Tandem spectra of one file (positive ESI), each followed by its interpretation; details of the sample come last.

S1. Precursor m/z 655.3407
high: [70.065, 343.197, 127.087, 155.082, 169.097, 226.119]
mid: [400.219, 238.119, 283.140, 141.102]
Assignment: C28H47N8O10+; most likely C28H46N8O10 as [M+H]+. No structure assigned. Class: Polypeptides. tR 2.7 min.
Fragment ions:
m/z 238.119 C11H16N3O3+
m/z 226.119 C10H16N3O3+
m/z 169.097 C8H13N2O2+
m/z 155.082 C7H11N2O2+
m/z 141.102 C7H13N2O+
m/z 127.087 C6H11N2O+
m/z 70.065 C4H8N+
Chance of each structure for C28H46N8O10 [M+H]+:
15% CC(NC(=O)C1CCCN1C(=O)CNC(=O)C(NC(=O)C1CCCN1C(=O)CN)C(C)O)C(=O)NCC(=O)NC(C(=O)O)C(C)C (in silico)
85% not listed

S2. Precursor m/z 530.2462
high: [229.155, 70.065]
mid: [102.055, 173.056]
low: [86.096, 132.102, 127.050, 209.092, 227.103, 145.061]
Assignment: [M+H]+ of C22H35N5O10; a weak lead is CCC(C)C(NC(=O)C1CCCN1C(=O)C(CC(=O)O)NC(=O)C(CCC(=O)O)NC(=O)CN)C(=O)O or something close to it. tR 2.8 min.
Fragment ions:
m/z 229.155 C11H21N2O3+
m/z 227.103 C10H15N2O4+
m/z 209.092 C10H13N2O3+
m/z 173.056 C6H9N2O4+
m/z 145.061 C5H9N2O3+
m/z 132.102 C6H14NO2+
m/z 127.050 C5H7N2O2+
m/z 102.055 C4H8NO2+
m/z 86.096 C5H12N+
m/z 70.065 C4H8N+

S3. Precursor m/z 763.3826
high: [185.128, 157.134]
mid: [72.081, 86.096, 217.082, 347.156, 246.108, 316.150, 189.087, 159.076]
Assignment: C31H55N8O14+; most likely C31H54N8O14 as [M+H]+. No structure assigned. Class: Polypeptides. tR 2.6 min.
Fragment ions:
m/z 316.150 C13H22N3O6+
m/z 246.108 C9H16N3O5+
m/z 217.082 C8H13N2O5+
m/z 189.087 C7H13N2O4+
m/z 185.128 C9H17N2O2+
m/z 159.076 C6H11N2O3+
m/z 157.134 C8H17N2O+
m/z 86.096 C5H12N+
m/z 72.081 C4H10N+

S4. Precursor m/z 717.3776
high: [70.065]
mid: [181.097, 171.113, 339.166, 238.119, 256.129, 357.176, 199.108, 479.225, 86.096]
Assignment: Tentative composition C30H53N8O12+. tR 2.8 min.
Fragment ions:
m/z 256.129 C11H18N3O4+
m/z 238.119 C11H16N3O3+
m/z 199.108 C9H15N2O3+
m/z 181.097 C9H13N2O2+
m/z 171.113 C8H15N2O2+
m/z 86.096 C5H12N+
m/z 70.065 C4H8N+

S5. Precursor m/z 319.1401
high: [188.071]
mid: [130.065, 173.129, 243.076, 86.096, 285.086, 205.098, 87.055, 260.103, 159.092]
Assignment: Likely Asn-Trp, NC(=O)CC(N)C(=O)NC(Cc1c[nH]c2ccccc12)C(=O)O or a close isomer (C15H18N4O4, [M+H]+). Class: Carboxylic acids and derivatives. tR 2.8 min.
Fragment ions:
m/z 260.103 C13H14N3O3+
m/z 243.076 C13H11N2O3+
m/z 205.098 C11H13N2O2+
m/z 188.071 C11H10NO2+
m/z 159.092 C10H11N2+
m/z 130.065 C9H8N+
m/z 87.055 C3H7N2O+
m/z 86.096 C5H12N+
Chance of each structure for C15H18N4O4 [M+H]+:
76% Asn-Trp, NC(=O)CC(N)C(=O)NC(Cc1c[nH]c2ccccc12)C(=O)O
24% not listed

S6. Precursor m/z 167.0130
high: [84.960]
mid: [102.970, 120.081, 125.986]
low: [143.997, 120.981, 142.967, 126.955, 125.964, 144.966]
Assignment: Likely calcium adduct ion: CaC5H7N2O2+. tR 2.8 min.

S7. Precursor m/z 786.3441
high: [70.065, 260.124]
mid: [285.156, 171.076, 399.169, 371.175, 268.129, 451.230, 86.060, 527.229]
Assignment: Fragments with one fitting formula: 171.076 C7H11N2O3+, 86.060 C4H8NO+, 70.065 C4H8N+. Possible markers: 70.065 (proline immonium). tR 2.6 min.

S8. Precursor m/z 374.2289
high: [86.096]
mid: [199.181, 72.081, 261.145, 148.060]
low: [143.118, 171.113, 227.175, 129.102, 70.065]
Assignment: [M+H]+ of C17H31N3O6; a weak lead is Ile-Ile-Glu, CCC(C)C(N)C(=O)NC(C(=O)NC(CCC(=O)O)C(=O)O)C(C)CC or something close to it. tR 2.7 min.
Fragment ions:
m/z 261.145 C11H21N2O5+
m/z 227.175 C12H23N2O2+
m/z 199.181 C11H23N2O+
m/z 171.113 C8H15N2O2+
m/z 148.060 C5H10NO4+
m/z 143.118 C7H15N2O+
m/z 86.096 C5H12N+
m/z 72.081 C4H10N+
Chance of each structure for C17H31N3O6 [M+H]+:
16% Ile-Ile-Glu, CCC(C)C(N)C(=O)NC(C(=O)NC(CCC(=O)O)C(=O)O)C(C)CC
10% Leu-Leu-Glu, CC(C)CC(N)C(=O)NC(CC(C)C)C(=O)NC(CCC(=O)O)C(=O)O
7% Ile-Leu-Glu, CCC(C)C(N)C(=O)NC(CC(C)C)C(=O)NC(CCC(=O)O)C(=O)O
5% Leu-Ile-Glu, CCC(C)C(NC(=O)C(N)CC(C)C)C(=O)NC(CCC(=O)O)C(=O)O
62% not listed

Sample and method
Source given for the study: Mammalia
Acquired on: Q Exactive
Sample metadata: method: LC-MS/MS, Q Exactive, DDA; material: in vitro digested food; extract: 50% methanol
Project: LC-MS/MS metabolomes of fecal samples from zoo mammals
